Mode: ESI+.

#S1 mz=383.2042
50.9040:1 54.0381:1 57.0708:2[C4H9+ (*CCCC)] 59.0499:4[C3H7O+] 59.0611:13 69.0709:2[C5H9+] 71.0863:3[C5H11+] 81.0705:24[C6H9+] 83.0863:2[C6H11+] 87.0446:3[C4H7O2+] 88.1129:3 91.9317:3 95.0862:8[C7H11+] 103.0759:19[C5H11O2+ (*C(=O)OCCCC)] 107.0492:2[C7H7O+] 145.1002:2 149.1633:2 157.1007:2 215.9312:2 222.0255:2 227.8989:2 267.1202:2[C12H20NaO5+] 290.8889:2 296.3615:2 327.1401:3[C14H24NaO7+ (loss of C4H8)] 338.3442:2 354.7307:2 383.2037:100[precursor]
Result: Likely Tributyl citrate, CCCCOC(=O)CC(O)(CC(=O)OCCCC)C(=O)OCCCC (C18H32O7, [M+Na]+). This scan alone may not settle the call. Retention 841 s.
Structure candidates for C18H32O7 [M+Na]+, most likely first: 72% Tributyl citrate, CCCCOC(=O)CC(O)(CC(=O)OCCCC)C(=O)OCCCC; 28% not listed

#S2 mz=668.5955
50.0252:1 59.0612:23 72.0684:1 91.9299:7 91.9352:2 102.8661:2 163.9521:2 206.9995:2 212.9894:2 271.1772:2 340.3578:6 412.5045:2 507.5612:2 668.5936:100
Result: Ion formula C42H79NNaO3+; adduct and structure open. This ion alone may not settle the call. Retention 851 s.

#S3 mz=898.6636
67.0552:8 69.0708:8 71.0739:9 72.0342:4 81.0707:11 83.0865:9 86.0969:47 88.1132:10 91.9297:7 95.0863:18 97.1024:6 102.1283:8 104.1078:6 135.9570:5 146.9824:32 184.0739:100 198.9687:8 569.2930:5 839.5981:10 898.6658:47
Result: Fragments with one fitting formula: 104.1078 C5H14NO+, 102.1283 C6H16N+, 97.1024 C7H13+, 95.0863 C7H11+, 88.1132 C5H14N+, 86.0969 C5H12N+, 83.0865 C6H11+, 81.0707 C6H9+, 69.0708 C5H9+, 67.0552 C5H7+. Retention 853 s.

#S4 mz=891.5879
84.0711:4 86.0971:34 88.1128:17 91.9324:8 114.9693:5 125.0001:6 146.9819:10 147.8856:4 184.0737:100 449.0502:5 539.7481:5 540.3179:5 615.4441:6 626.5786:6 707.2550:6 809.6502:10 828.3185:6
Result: Fragments with one fitting formula: 88.1128 C5H14N+, 86.0971 C5H12N+. Retention 855 s.

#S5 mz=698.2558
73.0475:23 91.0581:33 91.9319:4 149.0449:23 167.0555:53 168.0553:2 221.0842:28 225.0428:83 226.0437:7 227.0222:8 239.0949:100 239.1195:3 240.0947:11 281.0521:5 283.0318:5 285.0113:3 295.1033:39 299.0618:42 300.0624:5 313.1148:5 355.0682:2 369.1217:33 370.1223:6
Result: Reads as siloxane background ion. Retention 839 s.

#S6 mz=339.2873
55.0553:16[C4H7+] 57.0345:15[C3H5O+] 57.0709:8[C4H9+] 58.0742:3 59.0616:4 60.0818:5 67.0552:15[C5H7+] 69.0706:33[C5H9+] 71.0864:5[C5H11+] 79.0553:4[C6H7+] 81.0705:25[C6H9+] 83.0862:29[C6H11+] 91.9318:45 93.0709:7[C7H9+] 95.0861:27[C7H11+] 97.1020:18[C7H13+] 107.0866:6[C8H11+] 109.1020:5[C8H13+] 121.0276:3 121.1017:15[C9H13+] 135.1173:8[C10H15+] 167.2068:3 187.1830:3 339.2894:100[precursor]
Result: Ion formula C21H39O3+; adduct and structure open. Possibly formed in the source. Retention 842 s.

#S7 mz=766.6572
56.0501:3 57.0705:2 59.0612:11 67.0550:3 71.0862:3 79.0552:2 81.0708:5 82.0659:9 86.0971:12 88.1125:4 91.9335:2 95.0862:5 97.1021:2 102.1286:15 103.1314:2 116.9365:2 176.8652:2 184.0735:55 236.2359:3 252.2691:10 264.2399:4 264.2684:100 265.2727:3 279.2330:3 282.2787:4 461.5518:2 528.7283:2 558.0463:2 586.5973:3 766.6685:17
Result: Fragments with one fitting formula: 102.1286 C6H16N+, 86.0971 C5H12N+, 82.0659 C5H8N+, 59.0612 C2H7N2+. Retention 848 s.

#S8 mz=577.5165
55.0552:7[C4H7+] 57.0709:20[C4H9+] 59.0499:4[C3H7O+] 67.0552:17[C5H7+] 69.0706:28[C5H9+] 71.0865:20[C5H11+] 81.0709:21[C6H9+] 83.0865:25[C6H11+] 85.1019:7[C6H13+] 91.9282:9 91.9341:14 93.0712:4[C7H9+] 95.0863:28[C7H11+] 109.1015:13[C8H13+] 111.1176:4[C8H15+] 121.1019:8[C9H13+] 123.1176:4[C9H15+] 135.1173:8[C10H15+] 221.8549:4 259.9887:4 334.7338:4 577.5191:100[precursor]
Result: Best ion formula, uncertain: C37H69O4+. Retention 842 s.

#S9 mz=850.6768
59.0612:5 60.0816:3 86.0969:28[C5H12N+] 102.1280:2 104.1076:4[C5H14NO+] 124.9997:10[C2H6O4P+] 146.9816:7 184.0735:100[C5H15NO4P+] 185.0772:8 782.5710:2 850.6692:14[precursor]
Result: Probably PC O-42:5, C50H92NO7P, as [M+H]+. Retention 831 s.

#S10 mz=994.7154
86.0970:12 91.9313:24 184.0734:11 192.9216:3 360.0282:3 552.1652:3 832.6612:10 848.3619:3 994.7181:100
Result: Precursor loses C6H10O5 to 832.6612. Fragments with one fitting formula: 86.0970 C5H12N+. Retention 832 s.

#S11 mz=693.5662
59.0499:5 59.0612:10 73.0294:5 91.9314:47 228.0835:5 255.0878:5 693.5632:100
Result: Ion formula C40H78NaO7+; adduct and structure open. This ion alone may not settle the call. Retention 834 s.

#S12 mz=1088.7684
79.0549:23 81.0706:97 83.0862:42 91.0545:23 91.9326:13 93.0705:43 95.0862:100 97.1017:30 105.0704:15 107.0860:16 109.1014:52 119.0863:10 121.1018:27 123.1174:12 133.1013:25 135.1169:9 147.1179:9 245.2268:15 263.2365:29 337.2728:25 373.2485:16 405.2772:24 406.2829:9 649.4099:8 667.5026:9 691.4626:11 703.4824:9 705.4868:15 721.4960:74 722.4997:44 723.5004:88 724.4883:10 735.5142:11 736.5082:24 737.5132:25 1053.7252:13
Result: Fragments with one fitting formula: 147.1179 C11H15+, 123.1174 C9H15+, 121.1018 C9H13+, 119.0863 C9H11+, 109.1014 C8H13+, 107.0860 C8H11+, 105.0704 C8H9+, 97.1017 C7H13+, 95.0862 C7H11+, 93.0705 C7H9+, 91.0545 C7H7+, 83.0862 C6H11+, 81.0706 C6H9+, 79.0549 C6H7+. Commonly read as 91.0545 (benzyl or tropylium), though other structures fit. Retention 856 s.

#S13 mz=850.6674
59.0612:3 60.0816:4[C3H10N+] 86.0971:23[C5H12N+] 91.9315:3 125.0000:12[C2H6O4P+] 146.9819:3 184.0735:100[C5H15NO4P+] 185.0771:4 850.6650:6[precursor]
Result: Probably PC O-42:5, C50H92NO7P, as [M+H]+. Retention 844 s.

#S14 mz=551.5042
57.0707:31[C4H9+] 59.0611:6 67.0549:8[C5H7+] 69.0706:10[C5H9+] 71.0864:35[C5H11+] 81.0704:18[C6H9+] 83.0862:13[C6H11+] 85.1018:21[C6H13+] 88.1125:3 91.9303:7 95.0862:29[C7H11+] 97.1018:9[C7H13+] 102.1282:2 106.1131:2 109.1017:16[C8H13+] 123.1171:6[C9H15+] 176.1300:2 239.0982:2 239.2371:6[C16H31O+] 551.5040:100[precursor]
Result: Best ion formula, uncertain: C35H67O4+. Retention 838 s.

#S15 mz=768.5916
55.0550:2 57.0707:2 59.0612:2 69.0706:8[C5H9+] 71.0863:7[C5H11+] 81.0706:7[C6H9+] 83.0862:7[C6H11+] 85.1020:2 86.0971:27[C5H12N+] 95.0861:7[C7H11+] 97.1016:3 109.1016:2 125.0002:10[C2H6O4P+] 146.9821:12 159.1170:3 184.0735:100[C5H15NO4P+] 185.0769:5 279.2321:9[C18H31O2+] 280.2353:2 297.2420:7[C18H33O3+] 367.3350:6[C27H43+] 368.3410:2 399.3626:2 404.3160:2 405.3108:5 768.5894:16[precursor]
Result: Best ion formula, uncertain: C44H83NO7P+. Retention 835 s.

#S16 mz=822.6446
59.0612:3 60.0815:3 71.0737:3 86.0970:33[C5H12N+] 87.1004:2 91.9314:4 125.0000:12[C2H6O4P+] 146.9818:17 184.0735:100[C5H15NO4P+] 185.0776:5 638.5824:7 639.5870:9 762.5795:4 763.5834:4 810.5878:2 822.6482:12[precursor]
Result: Likely formula C48H88NO7P ([M+H]+, ion C48H89NO7P+). This scan alone may not settle the call. Retention 832 s.

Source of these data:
Organism or sample type: Homo sapiens
Mass spectrometer: Q-Exactive
Preparation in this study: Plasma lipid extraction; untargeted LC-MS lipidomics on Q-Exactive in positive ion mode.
Material: plasma
Method: positive mode LC-MS, Q-Exactive
Clinical group: early-stage lung cancer
Project: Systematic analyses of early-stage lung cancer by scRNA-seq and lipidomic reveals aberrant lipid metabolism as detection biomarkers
